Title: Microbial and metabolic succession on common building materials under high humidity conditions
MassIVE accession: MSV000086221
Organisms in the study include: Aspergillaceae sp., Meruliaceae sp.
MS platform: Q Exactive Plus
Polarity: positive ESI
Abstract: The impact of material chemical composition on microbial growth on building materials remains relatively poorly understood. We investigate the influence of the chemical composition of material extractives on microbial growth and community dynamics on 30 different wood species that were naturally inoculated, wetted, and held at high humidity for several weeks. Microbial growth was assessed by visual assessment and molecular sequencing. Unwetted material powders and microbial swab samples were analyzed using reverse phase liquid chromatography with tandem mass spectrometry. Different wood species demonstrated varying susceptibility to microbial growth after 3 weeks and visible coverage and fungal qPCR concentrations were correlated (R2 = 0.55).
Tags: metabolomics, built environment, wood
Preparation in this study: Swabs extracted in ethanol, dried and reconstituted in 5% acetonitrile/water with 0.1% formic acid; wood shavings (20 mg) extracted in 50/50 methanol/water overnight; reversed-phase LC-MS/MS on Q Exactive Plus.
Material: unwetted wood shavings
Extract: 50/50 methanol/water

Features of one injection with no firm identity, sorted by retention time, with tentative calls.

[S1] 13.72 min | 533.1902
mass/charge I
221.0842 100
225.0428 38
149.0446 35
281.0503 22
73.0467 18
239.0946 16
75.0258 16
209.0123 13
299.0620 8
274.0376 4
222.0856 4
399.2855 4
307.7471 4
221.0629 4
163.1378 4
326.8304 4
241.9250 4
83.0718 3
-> Reads as siloxane background ion. Estimated probability 0.95.

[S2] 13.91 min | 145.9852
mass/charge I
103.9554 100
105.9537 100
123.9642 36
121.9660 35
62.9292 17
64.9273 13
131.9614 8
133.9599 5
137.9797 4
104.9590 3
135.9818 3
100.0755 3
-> Reads as inorganic or metal-containing ion. Estimated probability 0.80.

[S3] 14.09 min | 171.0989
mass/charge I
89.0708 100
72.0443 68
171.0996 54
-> Ion formula C7H16NaO3+; adduct and structure open. Another ion of the same compound would help confirm this.

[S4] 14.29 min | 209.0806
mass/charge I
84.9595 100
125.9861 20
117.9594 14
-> Ion formula C11H13O4+; adduct and structure open. This scan alone may not settle the call. Much of the strong signal is not assigned to this ion.

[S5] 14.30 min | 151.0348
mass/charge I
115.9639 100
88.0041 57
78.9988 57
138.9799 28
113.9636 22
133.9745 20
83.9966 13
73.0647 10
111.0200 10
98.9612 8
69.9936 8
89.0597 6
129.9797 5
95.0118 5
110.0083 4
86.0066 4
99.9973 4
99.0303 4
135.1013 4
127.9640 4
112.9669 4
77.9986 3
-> Formula: undetermined. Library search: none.

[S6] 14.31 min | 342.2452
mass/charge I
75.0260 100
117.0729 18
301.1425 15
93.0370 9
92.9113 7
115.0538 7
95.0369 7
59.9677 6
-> Ranked ion formulas (unconfirmed): C19H36NO2S+ 0.71. Top candidate: [M+H]+ of C19H35NO2S. Assuming C19H36NO2S+: fragment formulas: 117.0729 C6H13S+, 115.0538 C9H7+, 93.0370 C3H9OS+, 75.0260 C3H7S+. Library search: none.

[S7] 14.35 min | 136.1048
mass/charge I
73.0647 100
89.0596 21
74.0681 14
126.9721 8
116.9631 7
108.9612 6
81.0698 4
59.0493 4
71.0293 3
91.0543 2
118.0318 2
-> Likely 2-(2-Ethoxyethoxy)ethanol, CCOCCOCCO (C6H14O3, [M+H]+). Likely class: Organooxygen compounds. What was isolated is the M+1 isotope of that ion. Estimated probability 0.76.

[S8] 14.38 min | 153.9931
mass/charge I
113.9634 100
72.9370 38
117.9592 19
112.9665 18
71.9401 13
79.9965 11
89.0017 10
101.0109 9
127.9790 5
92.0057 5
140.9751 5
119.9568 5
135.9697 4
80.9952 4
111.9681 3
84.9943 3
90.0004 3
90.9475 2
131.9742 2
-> Reads as inorganic or metal-containing ion. Estimated probability 0.80.
